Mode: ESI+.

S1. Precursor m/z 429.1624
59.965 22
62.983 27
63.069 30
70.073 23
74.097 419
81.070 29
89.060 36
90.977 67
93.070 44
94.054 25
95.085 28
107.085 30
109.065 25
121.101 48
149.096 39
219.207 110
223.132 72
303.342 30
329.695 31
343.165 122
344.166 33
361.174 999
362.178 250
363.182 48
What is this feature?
Low-mass fragments fit 74.097 C4H12N+. Ranked ion formulas (unconfirmed): C18H29N4O4S2+ (80% of fragment height). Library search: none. tR 511 s.

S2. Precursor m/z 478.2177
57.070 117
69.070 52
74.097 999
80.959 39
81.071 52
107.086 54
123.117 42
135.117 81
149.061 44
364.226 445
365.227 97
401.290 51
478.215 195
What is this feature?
Low-mass fragments fit 135.117 C10H15+, 107.086 C8H11+, 74.097 C4H12N+, 69.070 C5H9+, 57.070 C4H9+. Ranked ion formulas (unconfirmed): C23H32N3O8+ (72% of fragment height). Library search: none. tR 517 s.

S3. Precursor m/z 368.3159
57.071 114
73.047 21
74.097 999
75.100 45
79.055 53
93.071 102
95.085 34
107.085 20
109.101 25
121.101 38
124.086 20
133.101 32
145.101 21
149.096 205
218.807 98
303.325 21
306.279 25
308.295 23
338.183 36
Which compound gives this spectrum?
C22H42NO3+; most likely C22H41NO3 as [M+H]+. No structure assigned. tR 513 s.
Fragment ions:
  149.096 C10H13O+
  93.071 C7H9+
  79.055 C6H7+
  74.097 C4H12N+
  57.071 C4H9+

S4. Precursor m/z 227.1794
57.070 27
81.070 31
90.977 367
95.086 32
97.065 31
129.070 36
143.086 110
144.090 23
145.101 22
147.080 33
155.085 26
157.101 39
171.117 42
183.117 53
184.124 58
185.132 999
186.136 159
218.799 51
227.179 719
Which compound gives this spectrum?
Ion formula probably C17H23+. tR 520 s.
Fragment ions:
  227.179 C17H23+ (precursor)
  185.132 C14H17+
  183.117 C14H15+
  171.117 C13H15+
  143.086 C11H11+

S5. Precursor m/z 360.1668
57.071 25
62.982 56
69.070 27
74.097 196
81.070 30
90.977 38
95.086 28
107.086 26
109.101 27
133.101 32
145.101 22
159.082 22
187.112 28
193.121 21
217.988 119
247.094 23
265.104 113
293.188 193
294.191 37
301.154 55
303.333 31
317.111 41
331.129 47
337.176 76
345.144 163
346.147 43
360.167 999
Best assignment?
Low-mass fragments fit 109.101 C8H13+, 107.086 C8H11+, 95.086 C7H11+, 81.070 C6H9+, 74.097 C4H12N+, 69.070 C5H9+. No formula scored well. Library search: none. tR 501 s.

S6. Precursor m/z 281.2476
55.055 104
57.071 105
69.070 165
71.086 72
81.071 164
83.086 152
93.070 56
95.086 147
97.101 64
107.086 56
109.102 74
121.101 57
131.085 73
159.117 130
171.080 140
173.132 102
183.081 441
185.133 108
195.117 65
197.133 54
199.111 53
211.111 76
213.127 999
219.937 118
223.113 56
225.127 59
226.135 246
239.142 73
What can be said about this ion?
Ion formula probably C18H33O2+. Much of the strong signal is not assigned to this ion. tR 519 s.

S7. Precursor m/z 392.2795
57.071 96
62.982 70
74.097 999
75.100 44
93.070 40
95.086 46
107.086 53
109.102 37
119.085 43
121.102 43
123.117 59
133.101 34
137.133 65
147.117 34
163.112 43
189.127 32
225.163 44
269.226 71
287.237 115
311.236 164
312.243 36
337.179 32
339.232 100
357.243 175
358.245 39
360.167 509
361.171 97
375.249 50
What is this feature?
Ion formula probably C23H38NO4+. tR 503 s.
Fragment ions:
  357.243 C23H33O3+
  339.232 C23H31O2+
  287.237 C20H31O+
  163.112 C11H15O+
  137.133 C10H17+
  123.117 C9H15+
  119.085 C9H11+
  107.086 C8H11+
  95.086 C7H11+
  74.097 C4H12N+
  57.071 C4H9+

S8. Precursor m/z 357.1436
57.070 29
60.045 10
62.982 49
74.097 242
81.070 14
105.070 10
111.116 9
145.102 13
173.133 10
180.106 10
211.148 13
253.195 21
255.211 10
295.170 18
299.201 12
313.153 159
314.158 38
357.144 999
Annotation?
Neutral losses: CO2 to 313.153. Low-mass fragments fit 145.102 C11H13+, 81.070 C6H9+, 74.097 C4H12N+, 57.070 C4H9+. No formula scored well. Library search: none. tR 524 s.

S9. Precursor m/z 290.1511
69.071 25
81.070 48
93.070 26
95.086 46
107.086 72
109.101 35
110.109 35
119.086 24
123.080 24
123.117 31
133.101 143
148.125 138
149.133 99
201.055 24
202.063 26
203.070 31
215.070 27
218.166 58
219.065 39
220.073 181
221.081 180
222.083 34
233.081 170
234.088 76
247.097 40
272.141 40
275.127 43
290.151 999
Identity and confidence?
Neutral losses: H2O to 272.141, C4H8 to 234.088, C2H8NO4P to 149.133. Low-mass fragments fit 149.133 C11H17+, 123.117 C9H15+, 123.080 C8H11O+, 119.086 C9H11+, 109.101 C8H13+, 107.086 C8H11+, 95.086 C7H11+, 93.070 C7H9+, 81.070 C6H9+. No formula scored well. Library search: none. tR 500 s.

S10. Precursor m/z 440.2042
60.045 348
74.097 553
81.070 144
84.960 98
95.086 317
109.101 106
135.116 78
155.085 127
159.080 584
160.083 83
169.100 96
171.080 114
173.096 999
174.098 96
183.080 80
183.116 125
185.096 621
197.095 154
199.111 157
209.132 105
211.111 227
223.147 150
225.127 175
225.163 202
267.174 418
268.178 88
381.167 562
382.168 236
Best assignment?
Low-mass fragments fit 173.096 C12H13O+, 159.080 C11H11O+, 109.101 C8H13+, 95.086 C7H11+, 81.070 C6H9+, 74.097 C4H12N+, 60.045 C2H6NO+. No formula scored well. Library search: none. tR 509 s.

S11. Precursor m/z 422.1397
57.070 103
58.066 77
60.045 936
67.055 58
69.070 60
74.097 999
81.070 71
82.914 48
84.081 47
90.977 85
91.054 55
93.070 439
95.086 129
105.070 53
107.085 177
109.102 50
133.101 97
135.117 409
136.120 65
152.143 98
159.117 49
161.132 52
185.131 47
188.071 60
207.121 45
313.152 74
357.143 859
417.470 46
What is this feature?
Low-mass fragments fit 135.117 C10H15+, 107.085 C8H11+, 105.070 C8H9+, 95.086 C7H11+, 93.070 C7H9+, 91.054 C7H7+, 81.070 C6H9+, 74.097 C4H12N+, 69.070 C5H9+, 67.055 C5H7+, 58.066 C3H8N+. No formula scored well. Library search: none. tR 522 s.

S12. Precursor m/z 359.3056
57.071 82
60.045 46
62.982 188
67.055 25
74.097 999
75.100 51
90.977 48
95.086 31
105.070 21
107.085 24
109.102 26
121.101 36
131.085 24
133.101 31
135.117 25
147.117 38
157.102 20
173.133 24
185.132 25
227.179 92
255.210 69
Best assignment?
Ion formula probably C23H39N2O+. tR 520 s.
Fragment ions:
  227.179 C17H23+
  74.097 C4H12N+
  60.045 C2H6NO+
  57.071 C4H9+

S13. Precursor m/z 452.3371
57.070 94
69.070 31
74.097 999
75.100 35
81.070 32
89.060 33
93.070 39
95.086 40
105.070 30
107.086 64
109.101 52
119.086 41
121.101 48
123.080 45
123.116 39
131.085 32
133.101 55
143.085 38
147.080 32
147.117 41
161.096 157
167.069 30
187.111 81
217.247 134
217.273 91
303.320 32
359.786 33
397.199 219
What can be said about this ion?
Ion formula probably C26H46NO5+. tR 516 s.
Fragment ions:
  161.096 C11H13O+
  147.117 C11H15+
  123.080 C8H11O+
  119.086 C9H11+
  109.101 C8H13+
  107.086 C8H11+
  74.097 C4H12N+
  57.070 C4H9+

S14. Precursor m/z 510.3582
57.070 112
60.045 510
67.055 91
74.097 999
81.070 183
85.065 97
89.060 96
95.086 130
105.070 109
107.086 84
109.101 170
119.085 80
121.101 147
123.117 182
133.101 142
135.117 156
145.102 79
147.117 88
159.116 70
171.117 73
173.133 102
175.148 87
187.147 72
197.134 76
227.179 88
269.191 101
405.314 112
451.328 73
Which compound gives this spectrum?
Ion formula probably C32H48NO4+. Another ion of the same compound would help confirm this. tR 518 s.
Fragment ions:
  269.191 C19H25O+
  197.134 C15H17+
  175.148 C13H19+
  173.133 C13H17+
  171.117 C13H15+
  159.116 C12H15+
  147.117 C11H15+
  145.102 C11H13+
  135.117 C10H15+
  123.117 C9H15+
  119.085 C9H11+
  109.101 C8H13+
  107.086 C8H11+
  105.070 C8H9+
  95.086 C7H11+
  85.065 C5H9O+
  81.070 C6H9+
  74.097 C4H12N+
  67.055 C5H7+
  60.045 C2H6NO+
  57.070 C4H9+

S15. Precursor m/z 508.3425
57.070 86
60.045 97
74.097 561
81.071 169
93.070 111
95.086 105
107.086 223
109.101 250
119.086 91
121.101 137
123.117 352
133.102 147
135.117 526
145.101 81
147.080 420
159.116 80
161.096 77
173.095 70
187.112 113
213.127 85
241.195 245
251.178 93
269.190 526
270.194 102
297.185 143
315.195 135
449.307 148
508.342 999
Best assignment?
Low-mass fragments fit 147.080 C10H11O+, 145.101 C11H13+, 135.117 C10H15+, 123.117 C9H15+, 119.086 C9H11+, 109.101 C8H13+, 107.086 C8H11+, 95.086 C7H11+, 93.070 C7H9+, 74.097 C4H12N+, 60.045 C2H6NO+, 57.070 C4H9+. No formula scored well. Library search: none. tR 521 s.

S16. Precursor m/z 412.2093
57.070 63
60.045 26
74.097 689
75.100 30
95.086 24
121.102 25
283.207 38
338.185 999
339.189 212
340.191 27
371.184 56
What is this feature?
Ion formula probably C22H31NNaO5+. Another ion of the same compound would help confirm this. tR 500 s.

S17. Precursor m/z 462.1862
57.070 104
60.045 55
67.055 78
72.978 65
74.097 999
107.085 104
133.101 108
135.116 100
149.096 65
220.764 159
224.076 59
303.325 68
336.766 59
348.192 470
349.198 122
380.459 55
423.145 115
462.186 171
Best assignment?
Low-mass fragments fit 149.096 C10H13O+, 107.085 C8H11+, 74.097 C4H12N+, 67.055 C5H7+, 60.045 C2H6NO+, 57.070 C4H9+. No formula scored well. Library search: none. tR 510 s.

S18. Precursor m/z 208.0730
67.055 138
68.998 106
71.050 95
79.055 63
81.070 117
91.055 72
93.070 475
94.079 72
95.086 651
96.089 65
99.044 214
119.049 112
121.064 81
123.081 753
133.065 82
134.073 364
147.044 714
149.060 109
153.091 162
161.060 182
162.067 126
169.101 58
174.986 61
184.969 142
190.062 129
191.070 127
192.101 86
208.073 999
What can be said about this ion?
Neutral losses: H2O to 190.062, CH2O2 to 162.067, C2H2O3 to 134.073, C2H8NO4P to 67.055. Low-mass fragments fit 99.044 C5H7O2+, 95.086 C7H11+, 93.070 C7H9+, 91.055 C7H7+, 81.070 C6H9+, 79.055 C6H7+, 71.050 C4H7O+. No formula scored well. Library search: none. tR 500 s.

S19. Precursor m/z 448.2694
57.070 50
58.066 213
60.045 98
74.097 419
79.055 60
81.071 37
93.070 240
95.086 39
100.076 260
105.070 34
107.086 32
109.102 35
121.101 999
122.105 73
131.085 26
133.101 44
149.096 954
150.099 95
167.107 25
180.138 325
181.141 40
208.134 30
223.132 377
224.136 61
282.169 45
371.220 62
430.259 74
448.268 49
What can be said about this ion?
Low-mass fragments fit 149.096 C10H13O+, 100.076 C5H10NO+, 93.070 C7H9+, 79.055 C6H7+, 74.097 C4H12N+. No formula scored well. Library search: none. tR 524 s.

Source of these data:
Source given for the study: environmental samples
Mass spectrometer: Q Exactive HF
Preparation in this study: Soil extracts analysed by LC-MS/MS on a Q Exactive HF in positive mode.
Method: positive mode LC-MS/MS, Q Exactive HF
Setting: forest
Material: forest soil
Title: Tuebingen Forest Soil Meta-Metabolome
Tags: Soil, Meta-Metabolome
